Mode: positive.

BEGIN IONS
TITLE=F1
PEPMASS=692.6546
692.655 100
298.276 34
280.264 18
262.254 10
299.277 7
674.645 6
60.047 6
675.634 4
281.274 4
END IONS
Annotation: Mass differences fit NH3 to 675.634, H2O to 674.645. Ranked ion formulas (unconfirmed): C44H86NO4+, score 0.88. If right, neutral C44H85NO4, [M+H]+. Under C44H86NO4+: fragment formulas: 675.634 C44H83O4+, 674.645 C44H84NO3+, 298.276 C18H36NO2+, 280.264 C18H34NO+, 262.254 C18H32N+. Eluted at 11.1 min.

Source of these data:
Source given for the study: food metagenome
Acquired on: maXis
Method: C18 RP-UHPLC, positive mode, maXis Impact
Material: Soft_drink_cola_type
Extract: ethanol
Study: GFOP - Food - Plate8 normalLQ
Keywords: Global FoodOmics, GFOP, food, beverage, liquid, metabolome
MassIVE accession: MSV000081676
